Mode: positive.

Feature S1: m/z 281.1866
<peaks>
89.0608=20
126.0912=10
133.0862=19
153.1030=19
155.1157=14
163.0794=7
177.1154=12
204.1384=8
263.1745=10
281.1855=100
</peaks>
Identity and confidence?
Ion C15H25N2O3+, likely [M+H]+ of C15H24N2O3; structure open. tR 2.4 min.

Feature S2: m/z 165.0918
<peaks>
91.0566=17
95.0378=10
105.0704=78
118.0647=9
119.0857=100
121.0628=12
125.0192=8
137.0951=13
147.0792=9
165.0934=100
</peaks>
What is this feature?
Ranked ion formulas (unconfirmed): C10H13O2+ (score 0.96, explains 34%). Top candidate: [M+H]+ of C10H12O2. Assuming C10H13O2+: main product ions: 119.0857 C9H11+, 105.0704 C8H9+. Mass differences fit CH2O2 to 119.0857, C2H4O2 to 105.0704. tR 2.6 min.

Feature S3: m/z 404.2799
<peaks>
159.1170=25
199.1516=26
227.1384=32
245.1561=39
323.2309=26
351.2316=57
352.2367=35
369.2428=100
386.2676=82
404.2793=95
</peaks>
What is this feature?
Ion formula C24H38NO4+; adduct and structure open. tR 3.8 min.

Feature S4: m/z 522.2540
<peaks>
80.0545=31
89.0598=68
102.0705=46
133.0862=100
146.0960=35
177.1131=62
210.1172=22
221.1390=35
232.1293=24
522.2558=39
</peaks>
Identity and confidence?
Fragments with one fitting formula: 89.0598 C4H9O2+. tR 4.0 min.

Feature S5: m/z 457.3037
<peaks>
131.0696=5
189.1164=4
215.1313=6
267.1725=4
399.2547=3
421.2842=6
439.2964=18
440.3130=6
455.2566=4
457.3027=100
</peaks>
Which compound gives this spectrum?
Mass differences fit H2O to 439.2964, 2 H2O to 421.2842. tR 4.1 min.

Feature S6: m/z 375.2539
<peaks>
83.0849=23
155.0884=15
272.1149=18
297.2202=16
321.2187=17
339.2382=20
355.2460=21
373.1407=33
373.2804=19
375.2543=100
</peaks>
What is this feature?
Ion formula probably C23H35O4+. tR 4.1 min.

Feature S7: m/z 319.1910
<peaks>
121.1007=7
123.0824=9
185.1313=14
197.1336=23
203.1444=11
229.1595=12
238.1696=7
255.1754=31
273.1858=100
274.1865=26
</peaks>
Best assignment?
Ion C19H27O4+, likely [M+H]+ of C19H26O4; structure open. tR 4.2 min.
Peak formulas, by exact mass: 197.1336: C15H17+ | 203.1444: C14H19O+ | 229.1595: C16H21O+ | 255.1754: C18H23O+ | 273.1858: C18H25O2+

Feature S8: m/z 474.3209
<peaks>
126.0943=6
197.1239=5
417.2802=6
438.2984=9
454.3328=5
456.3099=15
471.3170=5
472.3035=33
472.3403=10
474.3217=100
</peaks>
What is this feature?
Ion formula probably C28H44NO5+. This scan alone may not settle the call. tR 4.4 min.

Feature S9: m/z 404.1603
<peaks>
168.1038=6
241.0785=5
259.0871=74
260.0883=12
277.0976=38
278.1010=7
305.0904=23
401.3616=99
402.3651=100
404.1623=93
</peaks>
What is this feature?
Ion formula probably C23H22N3O4+. This scan alone may not settle the call. tR 4.7 min.

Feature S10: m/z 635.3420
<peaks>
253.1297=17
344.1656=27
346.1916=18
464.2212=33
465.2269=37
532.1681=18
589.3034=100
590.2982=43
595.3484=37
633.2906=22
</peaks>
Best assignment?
Mass differences fit C2H6O to 589.3034. tR 4.7 min.

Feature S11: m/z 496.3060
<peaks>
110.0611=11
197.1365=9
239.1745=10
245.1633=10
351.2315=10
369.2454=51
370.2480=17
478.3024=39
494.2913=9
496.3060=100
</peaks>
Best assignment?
Fragments with one fitting formula: 110.0611 C6H8NO+. tR 4.7 min.

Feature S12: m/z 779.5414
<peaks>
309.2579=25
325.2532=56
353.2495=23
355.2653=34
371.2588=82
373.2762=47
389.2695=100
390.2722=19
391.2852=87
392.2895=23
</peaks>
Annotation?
Not annotated. tR 5.0 min.

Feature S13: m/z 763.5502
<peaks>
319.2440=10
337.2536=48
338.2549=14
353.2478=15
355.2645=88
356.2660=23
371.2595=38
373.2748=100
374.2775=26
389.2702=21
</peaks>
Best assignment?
Ion formula probably C48H75O7+. Another ion of the same compound would help confirm this. tR 5.2 min.
Peak formulas, by exact mass: 319.2440: C24H31+ | 337.2536: C24H33O+ | 353.2478: C24H33O2+ | 355.2645: C24H35O2+ | 371.2595: C24H35O3+ | 373.2748: C24H37O3+ | 389.2702: C24H37O4+

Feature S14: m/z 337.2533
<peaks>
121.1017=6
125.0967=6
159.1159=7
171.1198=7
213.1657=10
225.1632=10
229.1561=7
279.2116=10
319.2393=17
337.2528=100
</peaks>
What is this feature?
Ion formula C24H33O+; adduct and structure open. Another ion of the same compound would help confirm this. tR 5.2 min.

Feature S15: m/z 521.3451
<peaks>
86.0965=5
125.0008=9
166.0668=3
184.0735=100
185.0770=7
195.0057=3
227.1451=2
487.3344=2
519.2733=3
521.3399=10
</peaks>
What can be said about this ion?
A weak lead: LPC 18:2, C26H50NO7P, [M+H]+. The selected precursor is its M+1 isotope peak. tR 5.6 min.

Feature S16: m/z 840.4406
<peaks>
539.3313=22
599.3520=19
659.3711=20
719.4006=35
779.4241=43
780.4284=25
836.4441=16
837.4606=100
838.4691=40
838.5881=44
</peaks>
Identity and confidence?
Ion formula probably C41H68NaO16+. The selected precursor is its M+1 isotope peak. tR 6.7 min.

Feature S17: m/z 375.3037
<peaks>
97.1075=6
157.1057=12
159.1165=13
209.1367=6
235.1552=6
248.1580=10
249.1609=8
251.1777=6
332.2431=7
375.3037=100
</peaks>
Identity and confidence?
Not annotated. tR 6.9 min.

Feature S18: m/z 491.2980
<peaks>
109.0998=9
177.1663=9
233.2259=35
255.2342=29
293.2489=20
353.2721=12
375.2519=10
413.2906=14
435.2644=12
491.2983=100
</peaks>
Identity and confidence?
Ion formula probably C26H44NaO7+. tR 6.9 min.
Peak formulas, by exact mass: 255.2342: C16H31O2+ | 293.2489: C19H33O2+ | 353.2721: C21H37O4+ | 375.2519: C21H36NaO4+ | 491.2983: C26H44NaO7+ precursor

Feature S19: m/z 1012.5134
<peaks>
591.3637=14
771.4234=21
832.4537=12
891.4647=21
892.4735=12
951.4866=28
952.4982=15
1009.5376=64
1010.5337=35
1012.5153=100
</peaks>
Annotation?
Ion formula probably C49H80NaO20+. The selected precursor is its M+1 isotope peak. tR 6.9 min.

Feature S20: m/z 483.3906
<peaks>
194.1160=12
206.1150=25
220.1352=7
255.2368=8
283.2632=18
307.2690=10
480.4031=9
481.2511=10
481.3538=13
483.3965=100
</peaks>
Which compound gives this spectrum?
No annotation. tR 7.3 min.

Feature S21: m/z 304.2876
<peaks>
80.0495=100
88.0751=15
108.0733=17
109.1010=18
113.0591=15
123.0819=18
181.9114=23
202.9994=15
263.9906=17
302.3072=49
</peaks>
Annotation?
Fragments with one fitting formula: 80.0495 C5H6N+. tR 8.8 min.

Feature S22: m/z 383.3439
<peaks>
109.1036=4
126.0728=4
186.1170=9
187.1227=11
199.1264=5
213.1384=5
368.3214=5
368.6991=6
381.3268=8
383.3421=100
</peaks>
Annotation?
Ion formula probably C26H43N2+. This scan alone may not settle the call. tR 9.7 min.

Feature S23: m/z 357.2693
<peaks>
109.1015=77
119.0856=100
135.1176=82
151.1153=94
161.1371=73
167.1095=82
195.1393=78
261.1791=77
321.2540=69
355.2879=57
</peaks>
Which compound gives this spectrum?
Fragments with one fitting formula: 135.1176 C10H15+, 119.0856 C9H11+, 109.1015 C8H13+. tR 9.8 min.

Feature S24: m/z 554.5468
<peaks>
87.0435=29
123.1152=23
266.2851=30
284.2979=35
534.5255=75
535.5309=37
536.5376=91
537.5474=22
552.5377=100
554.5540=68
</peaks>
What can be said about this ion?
Mass differences fit H2O to 536.5376. Fragments with one fitting formula: 87.0435 C4H7O2+. tR 10.3 min.

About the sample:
Source: Homo sapiens
Acquired on: maXis
Study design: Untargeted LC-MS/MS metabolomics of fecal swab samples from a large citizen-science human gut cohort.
Clinical group: unhealthy (not otherwise specified)
Material: feces
Extract: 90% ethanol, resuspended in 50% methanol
Project: AmericanGut3K dataset
Accession: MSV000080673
